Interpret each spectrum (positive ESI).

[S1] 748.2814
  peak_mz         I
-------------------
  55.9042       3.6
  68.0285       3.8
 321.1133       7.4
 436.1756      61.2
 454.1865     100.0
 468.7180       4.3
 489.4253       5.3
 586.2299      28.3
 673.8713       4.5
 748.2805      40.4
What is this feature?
Mass differences fit C6H10O5 to 586.2299. Tentative formulas, best first: C36H46NO16+ (score 0.65, explains 71%). Assuming C36H46NO16+: fragment formulas: 586.2299 C30H36NO11+, 454.1865 C25H28NO7+, 436.1756 C25H26NO6+, 321.1133 C20H17O4+. Observed at 257 s.

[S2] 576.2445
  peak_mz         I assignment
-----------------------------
  69.0342       1.0  C4H5O+
  85.0291       2.0 C4H5O2+
  97.0287       1.0 C5H5O2+
 164.0704       1.3 C9H10NO2+
 184.0975       0.9 C9H14NO3+
 197.0961       1.3 C14H13O+
 226.1224       1.3 C15H16NO+
 234.1280       1.6 C17H16N+
 250.1229       1.3 C17H16NO+
 252.1380       1.9 C17H18NO+
 280.1331       1.5 C18H18NO2+
 282.1486       2.0 C18H20NO2+
 340.1542       2.2 C20H22NO4+
 352.1529       1.8 C21H22NO4+
 366.1696       0.9 C22H24NO4+
 396.1803      15.0 C23H26NO5+ (C6H12O6 lost)
 398.1964       1.6 C23H28NO5+ (C6H10O6 lost)
 462.2125      10.2 C24H32NO8+ (C5H6O3 lost)
 492.2231       3.9 C25H34NO9+ (C4H4O2 lost)
 504.2230       1.5 C26H34NO9+ (C3H4O2 lost)
 532.2156       1.3 C27H34NO10+ (C2H4O lost)
 576.2441     100.0 C29H38NO11+ precursor
What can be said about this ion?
Ion formula probably C29H38NO11+. Observed at 224 s.

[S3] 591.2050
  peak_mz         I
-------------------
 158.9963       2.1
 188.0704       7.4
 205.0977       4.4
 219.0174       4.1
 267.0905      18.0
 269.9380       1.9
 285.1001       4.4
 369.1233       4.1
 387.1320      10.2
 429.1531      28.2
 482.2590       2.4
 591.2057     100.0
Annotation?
Ion formula probably C27H36NaO13+. This scan alone may not settle the call. Observed at 199 s.

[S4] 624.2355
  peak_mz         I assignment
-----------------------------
  56.0503       3.1
  69.0344       2.1
  74.0608      10.9 C3H8NO+
  85.0290      19.9 C4H5O2+
  97.0288       8.1 C5H5O2+
 102.0555       9.3 C4H8NO2+
 120.0658     100.0 C4H10NO3+
 127.0392      23.0 C6H7O3+
 145.0497      43.0 C6H9O4+
 163.0604      11.0 C6H11O5+
 325.1134       3.5
Identity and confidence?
Ion formula probably C22H42NO19+. This ion alone may not settle the call. Observed at 110 s.

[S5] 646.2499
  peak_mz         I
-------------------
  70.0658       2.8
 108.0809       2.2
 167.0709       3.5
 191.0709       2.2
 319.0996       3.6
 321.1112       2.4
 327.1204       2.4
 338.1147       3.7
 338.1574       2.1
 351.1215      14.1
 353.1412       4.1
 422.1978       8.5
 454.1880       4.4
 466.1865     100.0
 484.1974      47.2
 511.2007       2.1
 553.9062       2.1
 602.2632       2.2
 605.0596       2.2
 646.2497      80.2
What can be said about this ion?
Mass differences fit C6H10O5 to 484.1974, C6H12O6 to 466.1865. Tentative formulas, best first: C32H40NO13+ (score 0.39, explains 88%). Observed at 244 s.

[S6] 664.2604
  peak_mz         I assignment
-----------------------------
  83.0785       2.1
 116.0709       5.0 C5H10NO2+
 124.9943       2.2
 185.0174       2.2
 191.0705      17.0 C11H11O3+
 306.1337     100.0 C16H20NO5+
 502.2079      19.5 C26H32NO9+ (C6H10O5 lost)
 546.3694       2.3
 573.4510       2.1
 664.2610       6.5 C32H42NO14+ precursor
Which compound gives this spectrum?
Ion formula probably C32H42NO14+. Observed at 194 s.

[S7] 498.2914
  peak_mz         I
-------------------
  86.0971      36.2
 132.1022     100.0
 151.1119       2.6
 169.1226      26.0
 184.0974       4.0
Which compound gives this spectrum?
Tentative formulas, best first: C22H44NO11+ (score 0.85, explains 97%). Assuming C22H44NO11+: fragments: 184.0974 C9H14NO3+, 169.1226 C10H17O2+. Observed at 116 s.

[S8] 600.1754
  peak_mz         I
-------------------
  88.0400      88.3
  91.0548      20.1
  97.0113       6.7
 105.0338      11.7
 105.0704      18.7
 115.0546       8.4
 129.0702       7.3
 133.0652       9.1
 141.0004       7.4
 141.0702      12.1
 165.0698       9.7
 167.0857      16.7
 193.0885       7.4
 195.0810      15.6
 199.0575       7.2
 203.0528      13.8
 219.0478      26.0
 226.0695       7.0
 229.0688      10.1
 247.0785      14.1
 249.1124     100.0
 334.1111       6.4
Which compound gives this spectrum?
By mass alone: 141.0702 C11H9+, 129.0702 C10H9+, 115.0546 C9H7+, 105.0704 C8H9+, 91.0548 C7H7+, 88.0400 C3H6NO2+. Commonly read as 91.0548 (benzyl or tropylium), though other structures fit. Tentative formulas, best first: C26H34NO13S+ (score 0.11, explains 100%). Observed at 236 s.

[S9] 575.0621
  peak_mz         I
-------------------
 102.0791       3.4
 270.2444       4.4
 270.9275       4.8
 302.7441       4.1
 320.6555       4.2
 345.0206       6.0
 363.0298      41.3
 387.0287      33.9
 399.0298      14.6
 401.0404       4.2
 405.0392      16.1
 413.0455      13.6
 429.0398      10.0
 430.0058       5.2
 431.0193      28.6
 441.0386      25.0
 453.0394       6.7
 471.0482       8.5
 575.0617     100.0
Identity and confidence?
Mass differences fit C6H8O6 to 399.0298. Tentative formulas, best first: C20H19N2O18+ (score 0.10, explains 86%). Observed at 193 s.

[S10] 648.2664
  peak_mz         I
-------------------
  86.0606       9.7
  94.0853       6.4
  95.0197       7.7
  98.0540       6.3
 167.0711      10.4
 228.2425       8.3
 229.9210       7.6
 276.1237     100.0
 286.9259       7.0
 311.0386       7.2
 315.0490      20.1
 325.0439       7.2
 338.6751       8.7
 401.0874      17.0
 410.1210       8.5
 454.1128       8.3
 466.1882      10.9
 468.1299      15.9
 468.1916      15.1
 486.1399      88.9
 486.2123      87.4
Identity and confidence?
Mass differences fit C6H10O5 to 486.2123. By mass alone: 167.0711 C9H11O3+, 86.0606 C4H8NO+. Observed at 224 s.

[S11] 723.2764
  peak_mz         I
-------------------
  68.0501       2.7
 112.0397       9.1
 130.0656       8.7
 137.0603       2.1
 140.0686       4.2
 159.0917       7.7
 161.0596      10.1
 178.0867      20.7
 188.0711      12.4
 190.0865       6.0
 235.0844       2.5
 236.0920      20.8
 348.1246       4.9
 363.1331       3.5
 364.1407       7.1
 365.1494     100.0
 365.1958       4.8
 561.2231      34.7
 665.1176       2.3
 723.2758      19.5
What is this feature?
Mass differences fit C6H10O5 to 561.2231. By mass alone: 159.0917 C10H11N2+, 130.0656 C9H8N+, 112.0397 C5H6NO2+. Observed at 243 s.

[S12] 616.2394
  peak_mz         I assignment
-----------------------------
 137.0596       1.2
 161.0600       1.1
 289.0860       3.5 C19H13O3+
 291.1015       2.5 C19H15O3+
 295.1339       1.6
 308.1058       1.1
 309.1118       1.9
 321.1122      10.3 C20H17O4+
 323.1283       1.8
 339.1223       1.2
 392.1851       3.2 C24H26NO4+
 424.1764       8.4 C24H26NO6+ (C7H12O6 lost)
 436.1758      51.0 C25H26NO6+ (C6H12O6 lost)
 454.1227       1.1
 454.1864      22.1 C25H28NO7+ (C6H10O5 lost)
 586.2294       3.6 C30H36NO11+ (CH2O lost)
 598.2290       7.3 C31H36NO11+ (H2O lost)
 616.2391     100.0 C31H38NO12+ precursor
Which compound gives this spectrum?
Ion formula probably C31H38NO12+. Observed at 118 s.

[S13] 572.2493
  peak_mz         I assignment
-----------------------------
  66.0787       1.2
  74.1024       1.5
 131.0495       2.8  C9H7O+
 137.0601       1.7 C8H9O2+
 140.0682       3.9
 380.1870       2.6 C23H26NO4+ (C7H12O6 lost)
 392.1858      28.9 C24H26NO4+ (C6H12O6 lost)
 410.1954      10.8 C24H28NO5+ (C6H10O5 lost)
 542.2388       5.2 C29H36NO9+ (CH2O lost)
 554.2397      22.4 C30H36NO9+ (H2O lost)
 572.2494     100.0 C30H38NO10+ precursor
Best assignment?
Ion C30H38NO10+, likely [M+H]+ of C30H37NO10; structure open. Observed at 229 s.

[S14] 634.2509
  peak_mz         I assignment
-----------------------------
 116.0710       2.2
 161.0599       3.1
 276.1233     100.0 C15H18NO4+
 472.1972      30.9 C25H30NO8+ (C6H10O5 lost)
 634.2499      14.1 C31H40NO13+ precursor
What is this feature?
Ion formula probably C31H40NO13+. This scan alone may not settle the call. Observed at 115 s.

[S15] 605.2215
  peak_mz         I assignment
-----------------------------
 412.1503       2.9
 413.1577       6.7
 423.1640       1.5
 443.1687       4.3 C22H28NaO8+ (C6H10O5 lost)
 544.1933       1.1
 559.1796       4.7 C26H32NaO12+ (C2H6O lost)
 573.1966       1.1
 574.2025      33.0 C27H35NaO12+•
 575.2103      23.8 C27H36NaO12+ (CH2O lost)
 605.2210     100.0 C28H38NaO13+ precursor
Identity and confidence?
[M+Na]+ of C28H38O13; probably Lyoniresinol 9'-glucoside, COc1cc(C2c3c(cc(OC)c(O)c3OC)CC(CO)C2COC2OC(CO)C(O)C(O)C2O)cc(OC)c1O or a near isomer. Observed at 249 s.
Ranked candidates for C28H38O13 [M+Na]+: Lyoniresinol 9'-glucoside, COc1cc(C2c3c(cc(OC)c(O)c3OC)CC(CO)C2COC2OC(CO)C(O)C(O)C2O)cc(OC)c1O, p=48%; Lyoniresinol 9-glucoside, COc1cc(C2c3c(cc(OC)c(O)c3OC)CC(COC3OC(CO)C(O)C(O)C3O)C2CO)cc(OC)c1O, p=10%; 5,5'-Dimethoxylariciresinol 4-O-glucoside, COc1cc(CC2COC(c3cc(OC)c(OC4OC(CO)C(O)C(O)C4O)c(OC)c3)C2CO)cc(OC)c1O, p=5%; COc1cc(C2c3cc(OC)c(OC4OC(CO)C(O)C(O)C4O)c(OC)c3CC(CO)C2CO)cc(OC)c1O, p=4%; Tortoside B (Manglieside E), COc1cc(C2OCC(Cc3cc(OC)c(OC4OC(CO)C(O)C(O)C4O)c(OC)c3)C2CO)cc(OC)c1O, p=4%; something else, p=29%

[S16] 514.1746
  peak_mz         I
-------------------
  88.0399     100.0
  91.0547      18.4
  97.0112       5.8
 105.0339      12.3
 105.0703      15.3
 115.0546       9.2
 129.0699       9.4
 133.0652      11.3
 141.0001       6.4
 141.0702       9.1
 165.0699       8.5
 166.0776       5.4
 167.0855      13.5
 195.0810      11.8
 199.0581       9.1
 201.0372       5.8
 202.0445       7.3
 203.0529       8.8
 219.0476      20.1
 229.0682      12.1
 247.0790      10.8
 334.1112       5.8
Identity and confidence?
By mass alone: 141.0702 C11H9+, 129.0699 C10H9+, 115.0546 C9H7+, 105.0703 C8H9+, 91.0547 C7H7+, 88.0399 C3H6NO2+. Commonly read as 91.0547 (benzyl or tropylium), though other structures fit. Tentative formulas, best first: C23H32NO10S+ (score 0.17, explains 100%). Observed at 221 s.

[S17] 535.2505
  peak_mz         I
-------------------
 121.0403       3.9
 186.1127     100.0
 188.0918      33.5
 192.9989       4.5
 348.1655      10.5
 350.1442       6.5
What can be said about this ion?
Tentative formulas, best first: C23H39N2O12+ (score 0.54, explains 100%). Assuming C23H39N2O12+: peaks explained: 350.1442 C14H24NO9+, 348.1655 C15H26NO8+, 192.9989 C5H5O8+, 188.0918 C8H14NO4+, 186.1127 C9H16NO3+. Observed at 110 s.

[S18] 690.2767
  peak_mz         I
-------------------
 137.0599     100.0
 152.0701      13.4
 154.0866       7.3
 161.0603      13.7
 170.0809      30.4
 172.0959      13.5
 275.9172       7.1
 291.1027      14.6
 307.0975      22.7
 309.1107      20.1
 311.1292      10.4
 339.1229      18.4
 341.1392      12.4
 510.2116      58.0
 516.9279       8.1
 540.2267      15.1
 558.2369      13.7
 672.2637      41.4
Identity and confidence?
Mass differences fit C5H8O4 to 558.2369, C6H12O6 to 510.2116. By mass alone: 154.0866 C8H12NO2+. Observed at 247 s.

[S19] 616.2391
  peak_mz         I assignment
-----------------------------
  70.0657       1.2
 137.0599       1.3
 289.0860       3.2 C19H13O3+
 291.0999       1.9
 295.1331       1.2
 309.1116       1.2
 321.1124       9.6 C20H17O4+
 323.1268       2.9 C20H19O4+
 392.1858       4.5 C24H26NO4+
 424.1756       8.0 C24H26NO6+ (C7H12O6 lost)
 436.1757      57.0 C25H26NO6+ (C6H12O6 lost)
 454.1862      24.3 C25H28NO7+ (C6H10O5 lost)
 586.2294       4.5 C30H36NO11+ (CH2O lost)
 598.2286       6.6 C31H36NO11+ (H2O lost)
 616.2390     100.0 C31H38NO12+ precursor
Best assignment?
Ion formula probably C31H38NO12+. Observed at 224 s.

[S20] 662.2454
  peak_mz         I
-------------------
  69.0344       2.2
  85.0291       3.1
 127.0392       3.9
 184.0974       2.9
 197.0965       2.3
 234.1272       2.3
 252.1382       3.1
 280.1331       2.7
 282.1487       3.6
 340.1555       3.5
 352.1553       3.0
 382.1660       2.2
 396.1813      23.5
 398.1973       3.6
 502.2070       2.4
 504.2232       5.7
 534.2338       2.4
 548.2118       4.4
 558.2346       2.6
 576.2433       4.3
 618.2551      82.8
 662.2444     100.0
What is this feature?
Mass differences fit CO2 to 618.2551. Tentative formulas, best first: C32H40NO14+ (score 0.66, explains 100%). Assuming C32H40NO14+: main product ions: 618.2551 C31H40NO12+, 576.2433 C29H38NO11+, 548.2118 C27H34NO11+, 504.2232 C26H34NO9+, 398.1973 C23H28NO5+, 396.1813 C23H26NO5+, 340.1555 C20H22NO4+, 282.1487 C18H20NO2+, 127.0392 C6H7O3+. Observed at 239 s.

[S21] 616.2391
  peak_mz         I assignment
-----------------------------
 137.0600       2.7
 161.0603       2.3
 209.0811       6.0 C11H13O4+
 239.0906       2.9
 289.0862       6.2 C19H13O3+
 291.1017       3.0
 295.1332       2.0
 321.1123      13.9 C20H17O4+
 323.1295       3.1
 392.1861       3.7 C24H26NO4+
 424.1763       5.1 C24H26NO6+ (C7H12O6 lost)
 436.1758      91.4 C25H26NO6+ (C6H12O6 lost)
 438.1902       1.9
 454.1864      59.2 C25H28NO7+ (C6H10O5 lost)
 616.2391     100.0 C31H38NO12+ precursor
Which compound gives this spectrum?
Ion formula probably C31H38NO12+. Observed at 247 s.

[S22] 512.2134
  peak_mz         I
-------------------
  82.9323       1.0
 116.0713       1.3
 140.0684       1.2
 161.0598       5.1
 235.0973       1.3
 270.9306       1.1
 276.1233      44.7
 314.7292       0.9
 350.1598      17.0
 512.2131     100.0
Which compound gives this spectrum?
Mass differences fit C6H10O5 to 350.1598. Tentative formulas, best first: C24H34NO11+ (score 0.81, explains 79%). Assuming C24H34NO11+: peaks explained: 350.1598 C18H24NO6+, 276.1233 C15H18NO4+, 161.0598 C10H9O2+. Observed at 145 s.

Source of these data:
Organism: Liatris spicata
Mass spectrometer: Orbitrap Fusion
Sample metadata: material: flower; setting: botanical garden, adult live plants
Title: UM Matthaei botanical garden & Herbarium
